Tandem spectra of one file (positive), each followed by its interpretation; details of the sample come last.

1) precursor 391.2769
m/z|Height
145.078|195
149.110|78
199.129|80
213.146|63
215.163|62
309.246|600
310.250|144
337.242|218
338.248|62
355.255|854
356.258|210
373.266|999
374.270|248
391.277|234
Losses from the precursor: H2O to 373.266, 2 H2O to 355.255, 3 H2O to 337.242. tR 297 s.

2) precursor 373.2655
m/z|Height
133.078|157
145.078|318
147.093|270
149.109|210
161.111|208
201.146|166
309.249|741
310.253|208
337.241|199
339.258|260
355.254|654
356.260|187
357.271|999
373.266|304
Losses from the precursor: H2O to 355.254, 2 H2O to 337.241, CH2O2 + H2O to 309.249. tR 297 s.

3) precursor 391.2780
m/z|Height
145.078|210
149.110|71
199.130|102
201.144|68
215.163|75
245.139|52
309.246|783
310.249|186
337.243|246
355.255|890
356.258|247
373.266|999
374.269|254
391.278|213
Losses from the precursor: H2O to 373.266, 2 H2O to 355.255, 3 H2O to 337.243. tR 297 s.

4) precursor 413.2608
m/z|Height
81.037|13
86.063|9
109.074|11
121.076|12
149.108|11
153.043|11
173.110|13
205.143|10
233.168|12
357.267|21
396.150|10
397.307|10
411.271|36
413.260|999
Small ions: 121.076 C7H9N2+. tR 297 s.

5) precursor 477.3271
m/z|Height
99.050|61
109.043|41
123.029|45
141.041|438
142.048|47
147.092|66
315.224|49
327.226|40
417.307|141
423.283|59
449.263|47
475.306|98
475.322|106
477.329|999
Unassigned. tR 298 s.

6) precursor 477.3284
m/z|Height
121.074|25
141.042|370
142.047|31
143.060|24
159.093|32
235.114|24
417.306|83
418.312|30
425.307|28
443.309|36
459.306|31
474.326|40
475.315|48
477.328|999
Losses from the precursor: C2H4O2 to 417.306. Small ions: 143.060 C9H7N2+. tR 299 s.

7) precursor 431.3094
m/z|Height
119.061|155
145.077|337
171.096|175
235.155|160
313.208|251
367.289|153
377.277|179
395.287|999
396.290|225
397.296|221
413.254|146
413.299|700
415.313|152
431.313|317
Losses from the precursor: 2 H2O to 395.287, 3 H2O to 377.277. tR 299 s.

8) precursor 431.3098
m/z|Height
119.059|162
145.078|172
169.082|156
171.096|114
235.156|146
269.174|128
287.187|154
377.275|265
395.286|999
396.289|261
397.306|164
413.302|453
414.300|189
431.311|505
Losses from the precursor: 2 H2O to 395.286, 3 H2O to 377.275. tR 300 s.

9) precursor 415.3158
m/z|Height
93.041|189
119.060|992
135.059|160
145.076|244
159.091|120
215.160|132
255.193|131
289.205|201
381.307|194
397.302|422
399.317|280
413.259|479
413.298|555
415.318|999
Losses from the precursor: H2O to 397.302. Small ions: 159.091 C10H11N2+, 145.076 C9H9N2+, 119.060 C7H7N2+. tR 300 s.

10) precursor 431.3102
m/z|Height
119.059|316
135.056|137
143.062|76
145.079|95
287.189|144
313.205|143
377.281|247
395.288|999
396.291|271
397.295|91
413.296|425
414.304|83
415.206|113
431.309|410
Losses from the precursor: H2O to 413.296, 2 H2O to 395.288. tR 301 s.

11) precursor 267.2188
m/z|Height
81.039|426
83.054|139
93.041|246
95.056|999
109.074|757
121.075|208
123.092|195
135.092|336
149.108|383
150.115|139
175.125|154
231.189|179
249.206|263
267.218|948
Losses from the precursor: H2O to 249.206. Small ions: 149.108 C9H13N2+, 123.092 C7H11N2+, 121.075 C7H9N2+. tR 303 s.

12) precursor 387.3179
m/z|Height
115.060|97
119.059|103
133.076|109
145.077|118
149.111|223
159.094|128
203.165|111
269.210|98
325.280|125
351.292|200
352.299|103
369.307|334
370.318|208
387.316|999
Small ions: 133.076 C8H9N2+. tR 306 s.

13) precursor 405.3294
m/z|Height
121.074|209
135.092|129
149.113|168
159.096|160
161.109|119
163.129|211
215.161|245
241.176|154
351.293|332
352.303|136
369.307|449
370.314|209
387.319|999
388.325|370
Losses from the precursor: 2 H2O to 369.307. tR 306 s.

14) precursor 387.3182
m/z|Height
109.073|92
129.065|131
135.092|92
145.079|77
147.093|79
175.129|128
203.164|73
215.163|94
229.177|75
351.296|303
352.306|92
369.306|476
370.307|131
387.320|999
Losses from the precursor: H2O to 369.306, 2 H2O to 351.296. Small ions: 135.092 C8H11N2+, 129.065 C5H9N2O2+. tR 307 s.

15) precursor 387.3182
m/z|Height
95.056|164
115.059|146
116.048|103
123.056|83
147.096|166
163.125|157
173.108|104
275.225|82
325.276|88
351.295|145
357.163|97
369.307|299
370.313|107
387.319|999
Losses from the precursor: H2O to 369.307, 2 H2O to 351.295. tR 308 s.

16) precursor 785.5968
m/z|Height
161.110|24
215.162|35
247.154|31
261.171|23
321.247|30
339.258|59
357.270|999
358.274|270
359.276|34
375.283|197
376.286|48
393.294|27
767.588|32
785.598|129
Best ion formula, uncertain: C48H81O8+. Much of the strong signal is not assigned to this ion. tR 313 s.

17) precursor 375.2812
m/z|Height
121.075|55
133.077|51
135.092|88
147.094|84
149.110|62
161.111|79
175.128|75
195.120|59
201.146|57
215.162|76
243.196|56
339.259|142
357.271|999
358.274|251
Losses from the precursor: 2 H2O to 339.259. Small ions: 121.075 C7H9N2+. tR 314 s.

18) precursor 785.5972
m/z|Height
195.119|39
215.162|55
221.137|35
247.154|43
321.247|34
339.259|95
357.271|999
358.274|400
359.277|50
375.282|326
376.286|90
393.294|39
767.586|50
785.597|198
Best ion formula, uncertain: C48H81O8+. Much of the strong signal is not assigned to this ion. tR 314 s.

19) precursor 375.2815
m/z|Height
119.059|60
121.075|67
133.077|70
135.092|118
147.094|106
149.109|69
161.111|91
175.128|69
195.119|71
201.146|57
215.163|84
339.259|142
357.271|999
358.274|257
Losses from the precursor: H2O to 357.271, 2 H2O to 339.259. Small ions: 121.075 C7H9N2+. tR 314 s.

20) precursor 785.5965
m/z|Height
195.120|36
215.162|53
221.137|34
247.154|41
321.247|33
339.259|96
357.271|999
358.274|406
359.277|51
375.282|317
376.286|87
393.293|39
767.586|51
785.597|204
Best ion formula, uncertain: C48H81O8+. Much of the strong signal is not assigned to this ion. tR 315 s.

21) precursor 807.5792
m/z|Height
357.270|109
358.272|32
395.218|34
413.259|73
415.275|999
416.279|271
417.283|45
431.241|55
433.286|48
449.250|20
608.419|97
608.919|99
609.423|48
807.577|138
The ion is C48H80NaO8+. Much of the strong signal is not assigned to this ion. tR 316 s.

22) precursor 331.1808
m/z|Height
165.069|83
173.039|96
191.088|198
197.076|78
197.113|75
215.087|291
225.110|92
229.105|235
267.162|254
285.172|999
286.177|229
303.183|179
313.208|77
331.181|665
Candidate ion formulas, none certain: C15H28N2O4P+ (41% of fragment height). Losses from the precursor: CH2O2 + H2O to 267.162. tR 320 s.

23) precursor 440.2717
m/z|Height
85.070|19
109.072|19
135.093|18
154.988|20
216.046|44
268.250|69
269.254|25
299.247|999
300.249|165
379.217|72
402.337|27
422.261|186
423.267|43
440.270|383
Losses from the precursor: H2O to 422.261. tR 321 s.

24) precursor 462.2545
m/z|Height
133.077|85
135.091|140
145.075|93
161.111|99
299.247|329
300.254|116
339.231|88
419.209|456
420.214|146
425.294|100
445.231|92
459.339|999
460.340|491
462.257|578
Small ions: 145.075 C9H9N2+, 135.091 C8H11N2+. tR 322 s.

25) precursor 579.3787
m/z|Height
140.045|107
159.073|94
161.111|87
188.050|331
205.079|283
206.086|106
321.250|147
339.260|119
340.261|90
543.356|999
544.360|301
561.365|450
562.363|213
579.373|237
Losses from the precursor: H2O to 561.365, 2 H2O to 543.356. Small ions: 140.045 C5H6N3O2+. tR 323 s.

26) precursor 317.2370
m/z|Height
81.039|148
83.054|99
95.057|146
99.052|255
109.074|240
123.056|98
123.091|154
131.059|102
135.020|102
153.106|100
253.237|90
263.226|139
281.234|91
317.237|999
Not annotated. tR 325 s.

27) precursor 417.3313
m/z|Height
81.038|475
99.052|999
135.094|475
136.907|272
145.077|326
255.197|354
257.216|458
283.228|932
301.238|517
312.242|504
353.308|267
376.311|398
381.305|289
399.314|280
Not annotated. tR 327 s.

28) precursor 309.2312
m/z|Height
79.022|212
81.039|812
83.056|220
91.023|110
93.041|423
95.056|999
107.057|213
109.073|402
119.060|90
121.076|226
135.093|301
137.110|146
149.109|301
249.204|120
Small ions: 121.076 C7H9N2+, 119.060 C7H7N2+. tR 329 s.

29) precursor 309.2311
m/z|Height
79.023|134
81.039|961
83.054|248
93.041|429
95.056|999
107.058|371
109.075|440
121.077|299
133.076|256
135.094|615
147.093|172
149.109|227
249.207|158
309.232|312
Small ions: 133.076 C8H9N2+. tR 330 s.

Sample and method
Species: Homo sapiens
MS platform: maXis
Study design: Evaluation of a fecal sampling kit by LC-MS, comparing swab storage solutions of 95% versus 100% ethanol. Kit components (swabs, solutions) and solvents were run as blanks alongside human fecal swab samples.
Material: feces on swab
Treatment: storage in 95% ethanol
Title: 20200205 FecalKit LCMS Evaluation
Keywords: fecal, swabs
